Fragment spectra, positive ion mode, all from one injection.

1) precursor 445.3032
325.2526:100[C23H33O+] 445.3034:83[C24H42N2NaO4+ precursor] 371.2577:69[C24H35O3+ (loss of H7N2NaO)] 147.1170:65[C11H15+] 202.0843:58[C10H13NNaO2+] 148.0733:26[C7H11NNaO+] 353.2473:25[C24H33O2+ (loss of H9N2NaO2)] 130.0502:24[C5H8NO3+] 145.1014:23[C11H13+] 203.0876:21
Interpretation: Ion C24H42N2NaO4+, likely [M+Na]+ of C24H42N2O4; structure open. Another ion of the same compound would help confirm this. It comes off at 254 s.

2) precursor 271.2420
230.2477:100 271.2419:57[C20H31+ precursor] 85.1012:44[C6H13+] 113.0961:35 95.0855:31[C7H11+] 109.1012:28[C8H13+] 81.0700:27[C6H9+] 90.9766:27 69.0702:24[C5H9+] 121.1013:22[C9H13+]
Interpretation: Composition C20H31+; not identified further. It comes off at 331 s.

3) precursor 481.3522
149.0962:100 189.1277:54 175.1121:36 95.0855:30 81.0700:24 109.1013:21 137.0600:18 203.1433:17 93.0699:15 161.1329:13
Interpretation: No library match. Ranked ion formulas (unconfirmed): C28H49O6+, score 0.88. If right, neutral C28H48O6, [M+H]+. If C28H49O6+: peaks explained: 203.1433 C14H19O+, 189.1277 C13H17O+, 175.1121 C12H15O+, 161.1329 C12H17+, 149.0962 C10H13O+, 137.0600 C8H9O2+, 109.1013 C8H13+, 95.0855 C7H11+, 93.0699 C7H9+, 81.0700 C6H9+. It comes off at 279 s.

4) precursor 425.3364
114.0915:100[C6H12NO+] 131.1181:87[C6H15N2O+] 81.0700:36[C6H9+] 95.0855:35[C7H11+] 84.0809:28[C5H10N+] 149.0962:25[C10H13O+] 259.2059:23 72.0810:23[C4H10N+] 69.0702:22[C5H9+] 407.3270:21[C24H43N2O3+ (loss of H2O)]
Interpretation: Ion formula probably C24H45N2O4+. Another ion of the same compound would help confirm this. It comes off at 270 s.

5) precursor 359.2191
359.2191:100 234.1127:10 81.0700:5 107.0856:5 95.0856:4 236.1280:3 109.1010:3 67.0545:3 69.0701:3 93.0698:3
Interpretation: Ion formula probably C20H32NaO4+. It comes off at 257 s.

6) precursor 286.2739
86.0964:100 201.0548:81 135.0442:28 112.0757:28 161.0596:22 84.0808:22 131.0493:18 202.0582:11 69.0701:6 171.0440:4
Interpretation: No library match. No confident formula. Small ions: 86.0964 C5H12N+, 84.0808 C5H10N+, 69.0701 C5H9+. Often a marker: 86.0964 (leucine or isoleucine immonium), 84.0808 (lysine or pipecolate immonium); isomers are possible. It comes off at 277 s.

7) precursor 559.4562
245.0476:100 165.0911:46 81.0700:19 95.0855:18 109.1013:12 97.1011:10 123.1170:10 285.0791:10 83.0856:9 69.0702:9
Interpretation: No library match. No confident formula. Small ions: 123.1170 C9H15+, 109.1013 C8H13+, 97.1011 C7H13+, 95.0855 C7H11+, 83.0856 C6H11+, 81.0700 C6H9+, 69.0702 C5H9+. It comes off at 312 s.

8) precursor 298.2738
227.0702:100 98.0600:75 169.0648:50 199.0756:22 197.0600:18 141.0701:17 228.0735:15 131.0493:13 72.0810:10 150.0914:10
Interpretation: Composition C18H36NO2+; not identified further. A better scan would help confirm this. Much of the strong signal is not assigned to this ion. It comes off at 280 s.

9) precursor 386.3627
149.0962:100[C10H13O+] 345.2369:29 90.9767:18 91.8911:10 150.0996:7 81.0701:7[C6H9+] 89.0597:6 188.1987:5 160.0246:5 342.0849:5
Interpretation: Ion formula probably C23H48NO3+. It comes off at 361 s.

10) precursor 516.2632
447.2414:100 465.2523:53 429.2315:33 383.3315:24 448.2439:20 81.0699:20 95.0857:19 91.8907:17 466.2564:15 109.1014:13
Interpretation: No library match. Ranked ion formulas (unconfirmed): C25H42NO8S+, score 0.29. Small ions: 109.1014 C8H13+, 95.0857 C7H11+, 81.0699 C6H9+. It comes off at 282 s.

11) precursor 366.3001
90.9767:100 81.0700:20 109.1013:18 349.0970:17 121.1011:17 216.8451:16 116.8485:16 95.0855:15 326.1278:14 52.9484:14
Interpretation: Composition C22H40NO3+; not identified further. Much of the strong signal is not assigned to this ion. It comes off at 321 s.

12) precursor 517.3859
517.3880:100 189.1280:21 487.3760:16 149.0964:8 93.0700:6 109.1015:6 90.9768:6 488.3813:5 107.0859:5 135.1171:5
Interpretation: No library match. No confident formula. Losses from the precursor: CH2O to 487.3760. Small ions: 149.0964 C10H13O+, 135.1171 C10H15+, 109.1015 C8H13+, 107.0859 C8H11+, 93.0700 C7H9+. It comes off at 289 s.

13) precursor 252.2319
252.2322:100[C16H30NO+ precursor] 57.0703:14[C4H9+] 95.0855:11[C7H11+] 91.8919:9 69.0702:8[C5H9+] 109.1014:7[C8H13+] 80.9479:7 93.0700:7[C7H9+] 179.1438:7[C12H19O+ (loss of C4H11N)] 170.8549:6
Interpretation: Ion formula probably C16H30NO+. It comes off at 352 s.

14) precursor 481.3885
149.0962:100[C10H13O+] 189.1278:51[C13H17O+] 95.0855:20[C7H11+] 81.0700:18[C6H9+] 175.1120:13[C12H15O+] 123.1170:13[C9H15+] 203.1433:12[C14H19O+] 109.1014:11[C8H13+] 427.3566:9[C29H47O2+ (loss of 3 H2O)] 107.0857:9[C8H11+]
Interpretation: Ion C29H53O5+, likely [M+H]+ of C29H52O5; structure open. A better scan would help confirm this. It comes off at 269 s.

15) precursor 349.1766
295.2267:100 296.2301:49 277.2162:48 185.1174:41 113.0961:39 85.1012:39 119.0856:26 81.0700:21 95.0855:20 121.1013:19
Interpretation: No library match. No confident formula. Small ions: 121.1013 C9H13+, 119.0856 C9H11+, 113.0961 C7H13O+, 95.0855 C7H11+, 85.1012 C6H13+, 81.0700 C6H9+. It comes off at 248 s.

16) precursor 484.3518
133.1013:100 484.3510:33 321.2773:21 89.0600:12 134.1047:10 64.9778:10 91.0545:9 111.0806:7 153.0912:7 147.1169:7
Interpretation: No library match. No confident formula. Small ions: 153.0912 C9H13O2+, 147.1169 C11H15+, 133.1013 C10H13+, 111.0806 C7H11O+, 91.0545 C7H7+, 89.0600 C4H9O2+. It comes off at 370 s.

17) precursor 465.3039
149.0962:100[C10H13O+] 189.1276:83[C13H17O+] 190.1311:11 150.0995:11 203.1435:9[C14H19O+] 95.0856:9[C7H11+] 175.1122:9[C12H15O+] 151.0755:9[C9H11O2+] 81.0700:8[C6H9+] 191.1065:5[C12H15O2+]
Interpretation: Ion C27H45O4S+, likely [M+H-2H2O]+ of C27H48O6S; structure open. A better scan would help confirm this. It comes off at 315 s.
Structure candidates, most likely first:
CC(CCCC(C)C1CCC2C3C(O)CC4CC(O)CCC4(C)C3CCC12C)COS(=O)(=O)O as [M+H-2H2O]+ (in silico): 0.08
CC(C)=CCCC(C)C1CCC2C3CC=C4CC(OS(=O)(=O)O)CCC4(C)C3CCC12C as [M+H]+: 0.06
CC(C)C(CCC(C)C1CCC2C3C(O)CC4CC(O)CCC4(C)C3CCC12C)OS(=O)(=O)O as [M+H-2H2O]+: 0.04
not listed: 0.82

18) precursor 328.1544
243.0651:100[C14H11O4+ (loss of C5H11N)] 112.0757:60[C6H10NO+] 91.8917:56 201.0549:56[C12H9O3+] 264.8725:48 95.0856:44[C7H11+] 275.2010:43 107.0855:41[C8H11+] 90.9766:33 121.1013:30[C9H13+]
Interpretation: Ion formula probably C19H22NO4+. It comes off at 265 s.

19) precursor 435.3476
180.1021:100 144.0808:58 109.1013:45[C8H13+] 417.3364:43[C27H45O3+ (loss of H2O)] 399.3257:42[C27H43O2+ (loss of 2 H2O)] 81.0700:40[C6H9+] 346.2708:34 107.0855:32[C8H11+] 381.3150:31[C27H41O+ (loss of 3 H2O)] 95.0855:30[C7H11+]
Interpretation: Ion formula probably C27H47O4+. It comes off at 277 s.

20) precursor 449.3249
271.2055:100[C19H27O+] 289.2157:55[C19H29O2+] 253.1949:49 397.3095:29 90.9767:24 415.3212:24 272.2093:21 449.3270:21[C27H45O5+ precursor] 177.0913:19[C11H13O2+] 151.0758:19[C9H11O2+]
Interpretation: Ion formula probably C27H45O5+. It comes off at 295 s.

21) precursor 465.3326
165.0911:100[C10H13O2+] 166.0945:64 465.3338:19[C29H46NaO3+ precursor] 81.0700:16[C6H9+] 137.0600:16[C8H9O2+] 91.8910:9 149.0965:7[C10H13O+] 109.0649:7[C7H9O+] 69.0702:6[C5H9+] 64.9777:6
Interpretation: Ion formula probably C29H46NaO3+. Another ion of the same compound would help confirm this. It comes off at 360 s.

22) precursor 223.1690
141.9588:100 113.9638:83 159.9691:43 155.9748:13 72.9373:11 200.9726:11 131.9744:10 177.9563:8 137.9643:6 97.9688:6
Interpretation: Ion C14H23O2+, likely [M+H]+ of C14H22O2; structure open. Much of the strong signal is not assigned to this ion. It comes off at 309 s.

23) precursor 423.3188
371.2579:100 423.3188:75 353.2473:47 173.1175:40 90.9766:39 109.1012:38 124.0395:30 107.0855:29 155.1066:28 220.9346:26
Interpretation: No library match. No confident formula. Small ions: 173.1175 C9H17O3+, 155.1066 C9H15O2+, 124.0395 C6H6NO2+, 109.1012 C8H13+, 107.0855 C8H11+. It comes off at 246 s.

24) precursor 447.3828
149.0962:100[C10H13O+] 189.1276:83[C13H17O+] 190.1310:13 203.1432:12[C14H19O+] 175.1119:12[C12H15O+] 150.0996:9 95.0854:5[C7H11+] 165.0912:5[C10H13O2+] 69.0702:5[C5H9+] 411.3615:4[C29H47O+ (loss of 2 H2O)]
Interpretation: Ion C29H51O3+, likely [M+H]+ of C29H50O3; structure open. Likely class: Prenol lipids. It comes off at 319 s.
Structure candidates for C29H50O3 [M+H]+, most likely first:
Tocopherylquinone, CC1=C(C)C(=O)C(CCC(C)(O)CCCC(C)CCCC(C)CCCC(C)C)=C(C)C1=O: 0.30
Cc1c(C)c2c(c(C)c1O)CCC(C)(CCCC(C)CCCC(C)CCCC(C)(C)O)O2: 0.08
Cc1c(C)c2c(c(C)c1O)CCC(C)(CCCC(C)CCCC(C)CCC(O)C(C)C)O2: 0.03
Cc1cc(C)c2c(c1C)OC(C)(CCCC(C)CCCC(C)(O)CCCC(C)(C)O)CC2 (in silico): 0.03
not listed: 0.56

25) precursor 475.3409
475.3389:100[C27H48NaO5+ precursor] 149.0963:23[C10H13O+] 100.0756:19 189.1277:17[C13H17O+] 95.0855:12[C7H11+] 81.0700:11[C6H9+] 165.0910:10[C10H13O2+] 109.1012:9[C8H13+] 121.1014:9[C9H13+] 69.0702:8[C5H9+]
Interpretation: Ion formula probably C27H48NaO5+. Another ion of the same compound would help confirm this. It comes off at 258 s.

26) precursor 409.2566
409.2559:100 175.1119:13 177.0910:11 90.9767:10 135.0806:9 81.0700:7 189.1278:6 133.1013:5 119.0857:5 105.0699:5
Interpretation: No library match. No confident formula. Small ions: 135.0806 C9H11O+, 133.1013 C10H13+, 119.0857 C9H11+, 105.0699 C8H9+, 81.0700 C6H9+. It comes off at 260 s.

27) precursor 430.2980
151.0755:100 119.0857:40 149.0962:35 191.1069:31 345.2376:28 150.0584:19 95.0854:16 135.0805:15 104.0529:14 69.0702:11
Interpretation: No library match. Ranked ion formulas (unconfirmed): C23H44NO4S+, score 0.49. Small ions: 149.0962 C10H13O+, 135.0805 C9H11O+, 119.0857 C9H11+, 95.0854 C7H11+, 69.0702 C5H9+. It comes off at 355 s.

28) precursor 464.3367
429.2980:100 90.0549:71[C3H8NO2+] 428.3156:67[C27H42NO3+ (loss of 2 H2O)] 395.2939:42 430.3019:35 411.2890:31[C27H39O3+ (loss of 2 H2O + NH3)] 339.2679:25[C24H35O+] 413.3055:24 269.1899:24 321.2577:23[C24H33+]
Interpretation: Composition C27H46NO5+; not identified further. It comes off at 273 s.

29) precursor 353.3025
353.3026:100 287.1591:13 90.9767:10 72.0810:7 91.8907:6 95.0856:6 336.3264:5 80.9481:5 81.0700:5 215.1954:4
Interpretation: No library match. No confident formula. Small ions: 95.0856 C7H11+, 81.0700 C6H9+, 72.0810 C4H10N+. It comes off at 309 s.

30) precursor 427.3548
165.0911:100[C10H13O2+] 149.0962:74[C10H13O+] 189.1276:66[C13H17O+] 114.0915:14 175.1115:12[C12H15O+] 89.0597:12 166.0944:11 81.0700:11[C6H9+] 95.0854:11[C7H11+] 131.1181:9
Interpretation: Ion formula probably C29H47O2+. It comes off at 314 s.

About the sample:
Species: Homo sapiens
MS platform: Q Exactive
Preparation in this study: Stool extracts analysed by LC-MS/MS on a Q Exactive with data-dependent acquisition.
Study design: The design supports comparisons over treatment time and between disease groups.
Clinical group: Crohn's disease
Time: week 2
Material: feces
Title: Untargeted Metabolomics Samples UCSD
Tags: untargeted metabolomics, LCMS
